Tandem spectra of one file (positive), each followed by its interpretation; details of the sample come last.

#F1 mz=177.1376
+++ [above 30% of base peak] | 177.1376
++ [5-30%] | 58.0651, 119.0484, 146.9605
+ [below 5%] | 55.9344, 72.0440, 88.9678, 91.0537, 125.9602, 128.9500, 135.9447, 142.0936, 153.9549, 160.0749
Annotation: By mass alone: 91.0537 C7H7+, 58.0651 C3H8N+. Often a marker: 91.0537 (benzyl or tropylium); isomers are possible. Retention time: 158 s.

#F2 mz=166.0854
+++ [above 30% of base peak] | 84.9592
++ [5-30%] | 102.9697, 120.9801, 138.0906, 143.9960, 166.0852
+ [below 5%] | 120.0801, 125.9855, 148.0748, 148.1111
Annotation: Ion formula C9H12NO2+; adduct and structure open. Some main peaks are unassigned, so the spectrum may be mixed. Retention time: 159 s.

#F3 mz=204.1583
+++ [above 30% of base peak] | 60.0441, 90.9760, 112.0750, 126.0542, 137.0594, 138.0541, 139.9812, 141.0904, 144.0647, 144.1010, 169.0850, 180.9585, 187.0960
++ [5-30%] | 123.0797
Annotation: Tentative composition C10H22NO3+. Retention time: 156 s.

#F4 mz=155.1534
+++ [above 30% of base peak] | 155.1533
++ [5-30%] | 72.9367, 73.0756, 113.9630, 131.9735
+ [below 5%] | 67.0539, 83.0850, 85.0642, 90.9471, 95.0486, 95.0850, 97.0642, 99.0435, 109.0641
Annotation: Ion formula C9H19N2+; adduct and structure open. A better scan would help confirm this. Retention time: 172 s.

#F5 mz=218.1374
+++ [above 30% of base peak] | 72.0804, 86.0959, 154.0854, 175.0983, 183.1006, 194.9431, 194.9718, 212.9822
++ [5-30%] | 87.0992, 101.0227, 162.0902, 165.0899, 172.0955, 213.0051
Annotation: Tentative composition C10H20NO4+. Retention time: 166 s.

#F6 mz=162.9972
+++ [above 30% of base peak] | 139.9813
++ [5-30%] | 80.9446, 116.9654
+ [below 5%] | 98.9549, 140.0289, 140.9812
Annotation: Reads as inorganic or metal-containing ion. Confidence 0.80. Retention time: 161 s.

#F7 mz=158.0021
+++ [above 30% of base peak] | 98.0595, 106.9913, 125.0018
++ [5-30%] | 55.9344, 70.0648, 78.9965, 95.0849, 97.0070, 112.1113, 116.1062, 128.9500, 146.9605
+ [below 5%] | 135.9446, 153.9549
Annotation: No annotation. Retention time: 160 s.

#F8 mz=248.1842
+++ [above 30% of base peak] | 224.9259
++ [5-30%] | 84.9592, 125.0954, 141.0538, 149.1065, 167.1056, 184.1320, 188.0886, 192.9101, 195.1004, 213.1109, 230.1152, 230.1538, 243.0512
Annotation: Tentative composition C12H26NO4+. The call may need more than this one scan. Retention time: 167 s.

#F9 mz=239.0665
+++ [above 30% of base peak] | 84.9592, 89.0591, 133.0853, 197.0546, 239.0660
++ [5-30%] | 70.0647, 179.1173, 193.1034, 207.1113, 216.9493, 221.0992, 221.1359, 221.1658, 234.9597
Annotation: Ion formula C10H16KO4+; adduct and structure open. Another ion of the same compound would help confirm this. Retention time: 174 s.

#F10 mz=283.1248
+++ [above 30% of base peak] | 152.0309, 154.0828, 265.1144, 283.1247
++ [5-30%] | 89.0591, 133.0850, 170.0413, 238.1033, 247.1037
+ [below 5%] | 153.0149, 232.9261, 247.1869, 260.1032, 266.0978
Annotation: [M+Na]+ of C11H20N2O5; a weak lead is gamma-Glutamylleucine, CC(C)CC(NC(=O)CCC(N)C(=O)O)C(=O)O or something close to it. Likely class: Carboxylic acids and derivatives. Confidence 0.53. Retention time: 162 s.
Chance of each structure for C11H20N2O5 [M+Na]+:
  gamma-Glutamylleucine, CC(C)CC(NC(=O)CCC(N)C(=O)O)C(=O)O (14%)
  gamma-Glu-Ile, CCC(C)C(NC(=O)CCC(N)C(=O)O)C(=O)O (5%)
  something else (81%)
Peaks:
  89.0591 C4H9O2+
  133.0850 C6H13O3+
  152.0309 C5H7NNaO3+
  154.0828 C6H13NNaO2+
  170.0413 C5H9NNaO4+
  238.1033 C10H17NNaO4+ (loss of CH3NO)
  265.1144 C11H18N2NaO4+ (loss of H2O)
  266.0978 C11H17NNaO5+ (loss of NH3)
  283.1247 precursor

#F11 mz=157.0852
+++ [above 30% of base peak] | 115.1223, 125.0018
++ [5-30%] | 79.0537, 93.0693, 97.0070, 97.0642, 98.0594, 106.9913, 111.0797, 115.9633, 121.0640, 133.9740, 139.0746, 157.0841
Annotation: Tentative composition C8H13O3+. Some main peaks are unassigned, so the spectrum may be mixed. Retention time: 162 s.

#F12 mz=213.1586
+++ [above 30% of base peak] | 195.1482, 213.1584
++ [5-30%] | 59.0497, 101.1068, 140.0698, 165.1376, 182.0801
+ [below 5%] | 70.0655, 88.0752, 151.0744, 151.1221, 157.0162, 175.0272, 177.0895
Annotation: C11H21N2O2+; most likely C11H20N2O2 as [M+H]+. No structure assigned. Confidence 0.72. Retention time: 171 s.
Peaks:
  59.0497 C3H7O+
  70.0655 C4H8N+
  88.0752 C4H10NO+
  101.1068 C5H13N2+
  140.0698 C7H10NO2+ (loss of C4H11N)
  151.1221 C9H15N2+ (loss of C2H6O2)
  165.1376 C10H17N2+ (loss of CH4O2)
  195.1482 C11H19N2O+ (loss of H2O)
  213.1584 precursor

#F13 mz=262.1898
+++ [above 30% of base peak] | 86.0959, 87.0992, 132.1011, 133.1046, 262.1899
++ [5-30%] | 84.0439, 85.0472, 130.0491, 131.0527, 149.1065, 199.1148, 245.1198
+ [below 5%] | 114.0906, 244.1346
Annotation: By mass alone: 149.1065 C9H13N2+, 114.0906 C6H12NO+, 86.0959 C5H12N+, 84.0439 C4H6NO+. Often a marker: 86.0959 (leucine or isoleucine immonium), 84.0439 (glutamate or glutamine fragment); isomers are possible. Retention time: 164 s.

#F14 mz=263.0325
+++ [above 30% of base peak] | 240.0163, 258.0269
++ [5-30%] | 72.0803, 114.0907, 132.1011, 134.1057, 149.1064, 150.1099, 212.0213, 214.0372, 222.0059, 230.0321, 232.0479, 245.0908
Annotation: By mass alone: 72.0803 C4H10N+. Retention time: 167 s.

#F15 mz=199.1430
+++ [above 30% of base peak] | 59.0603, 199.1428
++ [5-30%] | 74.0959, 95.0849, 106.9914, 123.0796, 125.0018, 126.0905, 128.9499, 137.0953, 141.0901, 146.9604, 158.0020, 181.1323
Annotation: Tentative composition C10H19N2O2+. Confidence 0.83. Retention time: 164 s.
Peaks:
  59.0603 C2H7N2+
  74.0959 C4H12N+
  95.0849 C7H11+
  123.0796 C8H11O+ (loss of C2H8N2O)
  126.0905 C7H12NO+ (loss of C3H7NO)
  137.0953 C9H13O+ (loss of CH6N2O)
  141.0901 C8H13O2+ (loss of C2H6N2)
  181.1323 C10H17N2O+ (loss of H2O)
  199.1428 precursor

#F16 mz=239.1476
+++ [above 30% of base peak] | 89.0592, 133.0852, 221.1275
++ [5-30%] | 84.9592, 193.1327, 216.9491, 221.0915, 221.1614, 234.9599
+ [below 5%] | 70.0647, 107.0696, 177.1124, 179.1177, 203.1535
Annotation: By mass alone: 133.0852 C6H13O3+, 89.0592 C4H9O2+. Often a marker: 133.0852 (polyethylene glycol unit), 89.0592 (polyethylene glycol unit); isomers are possible. Retention time: 159 s.

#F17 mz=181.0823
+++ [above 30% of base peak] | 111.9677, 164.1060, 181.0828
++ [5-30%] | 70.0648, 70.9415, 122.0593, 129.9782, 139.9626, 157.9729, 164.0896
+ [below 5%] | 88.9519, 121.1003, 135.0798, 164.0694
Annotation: Ion formula C8H14NaO3+; adduct and structure open. Another ion of the same compound would help confirm this. Some main peaks are unassigned, so the spectrum may be mixed. Retention time: 156 s.

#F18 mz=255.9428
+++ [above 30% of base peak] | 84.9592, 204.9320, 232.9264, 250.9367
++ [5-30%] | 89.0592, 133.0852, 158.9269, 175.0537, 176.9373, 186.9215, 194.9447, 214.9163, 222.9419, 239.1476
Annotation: Reads as inorganic or metal-containing ion. Confidence 0.80. Retention time: 161 s.

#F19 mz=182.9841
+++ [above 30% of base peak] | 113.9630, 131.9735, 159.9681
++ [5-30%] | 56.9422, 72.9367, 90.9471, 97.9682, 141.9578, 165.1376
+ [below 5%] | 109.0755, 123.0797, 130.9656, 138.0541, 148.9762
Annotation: Reads as inorganic or metal-containing ion. Confidence 0.80. Retention time: 164 s.

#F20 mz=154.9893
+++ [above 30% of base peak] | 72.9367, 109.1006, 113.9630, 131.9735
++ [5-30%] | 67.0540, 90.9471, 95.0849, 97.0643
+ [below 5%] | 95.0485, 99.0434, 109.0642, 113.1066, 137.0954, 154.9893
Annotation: Probably not a sample metabolite as such: iron adduct ion, FeC4H7N2O+. Confidence 0.95. Retention time: 162 s.

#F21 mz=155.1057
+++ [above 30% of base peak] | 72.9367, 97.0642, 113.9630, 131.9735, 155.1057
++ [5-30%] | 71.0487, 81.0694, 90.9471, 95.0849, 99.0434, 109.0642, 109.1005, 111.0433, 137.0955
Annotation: C9H15O2+; most likely C9H14O2 as [M+H]+. No structure assigned. Some main peaks are unassigned, so the spectrum may be mixed. Retention time: 166 s.

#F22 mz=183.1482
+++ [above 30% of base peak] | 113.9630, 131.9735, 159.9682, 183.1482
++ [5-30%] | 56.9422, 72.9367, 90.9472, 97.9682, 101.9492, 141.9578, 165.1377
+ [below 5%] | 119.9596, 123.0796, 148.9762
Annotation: Reads as inorganic or metal-containing ion. Confidence 0.80. Retention time: 162 s.

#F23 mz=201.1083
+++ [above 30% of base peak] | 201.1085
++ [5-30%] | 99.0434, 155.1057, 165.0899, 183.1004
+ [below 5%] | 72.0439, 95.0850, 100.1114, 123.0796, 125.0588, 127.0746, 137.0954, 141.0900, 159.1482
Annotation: Ion formula C8H18NaO4+; adduct and structure open. Another ion of the same compound would help confirm this. Retention time: 174 s.

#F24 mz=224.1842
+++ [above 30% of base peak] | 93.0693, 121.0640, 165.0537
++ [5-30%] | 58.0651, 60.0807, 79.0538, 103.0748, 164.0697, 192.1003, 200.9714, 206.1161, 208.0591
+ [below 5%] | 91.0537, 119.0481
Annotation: Tentative composition C10H26NO4+. Retention time: 174 s.

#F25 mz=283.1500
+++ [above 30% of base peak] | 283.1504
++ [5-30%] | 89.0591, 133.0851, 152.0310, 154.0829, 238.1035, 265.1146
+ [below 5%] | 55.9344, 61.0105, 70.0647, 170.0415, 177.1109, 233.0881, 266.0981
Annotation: By mass alone: 133.0851 C6H13O3+, 89.0591 C4H9O2+, 70.0647 C4H8N+. Often a marker: 133.0851 (polyethylene glycol unit), 89.0591 (polyethylene glycol unit); isomers are possible. Retention time: 166 s.

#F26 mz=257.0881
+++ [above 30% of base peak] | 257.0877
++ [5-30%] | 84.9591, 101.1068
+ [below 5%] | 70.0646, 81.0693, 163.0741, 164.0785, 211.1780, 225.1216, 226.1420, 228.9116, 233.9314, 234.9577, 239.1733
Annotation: Ion formula C12H14N2NaO3+; adduct and structure open. Another ion of the same compound would help confirm this. Retention time: 169 s.

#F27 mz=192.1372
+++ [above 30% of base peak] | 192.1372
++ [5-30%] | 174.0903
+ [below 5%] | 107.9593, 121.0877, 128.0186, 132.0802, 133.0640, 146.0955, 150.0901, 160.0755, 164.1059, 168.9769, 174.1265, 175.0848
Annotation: C12H18NO+; most likely C12H17NO as [M+H]+. No structure assigned. Retention time: 157 s.

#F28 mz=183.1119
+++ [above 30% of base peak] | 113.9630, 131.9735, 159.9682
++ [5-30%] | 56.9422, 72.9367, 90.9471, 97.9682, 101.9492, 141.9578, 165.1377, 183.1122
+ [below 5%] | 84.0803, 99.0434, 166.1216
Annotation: Reads as inorganic or metal-containing ion. Confidence 0.80. Retention time: 171 s.

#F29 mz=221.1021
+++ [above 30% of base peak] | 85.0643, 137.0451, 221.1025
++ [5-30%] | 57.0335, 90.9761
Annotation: C10H13N4O2+; most likely C10H12N4O2 as [M+H]+. No structure assigned. Likely class: Imidazopyrimidines. Confidence 0.81. Retention time: 155 s.
Chance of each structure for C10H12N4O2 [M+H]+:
  CCC(=O)CCn1cnc2c(=O)[nH]cnc21 (in silico) (14%)
  something else (86%)
Peaks:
  57.0335 C3H5O+
  85.0643 C5H9O+
  137.0451 C5H5N4O+ (loss of C5H8O)
  221.1025 precursor

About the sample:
Listed for the study as a whole: environmental samples, Synechococcus
Instrument: Q Exactive Plus
Study design: Interlaboratory comparison of LC-MS analysis of marine dissolved organic matter and algal extracts. Samples include an algal extract (A), a marine sample (M), and mixtures of the algal extract spiked into M at different amounts, run in triplicate.
Preparation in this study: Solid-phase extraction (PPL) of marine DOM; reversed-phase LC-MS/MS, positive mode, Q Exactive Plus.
Material: algal extract
Method: positive mode MS2, Q Exactive Plus
Dataset: DOM Inter-Laboratory-LCMS-2021-Lab030
Repository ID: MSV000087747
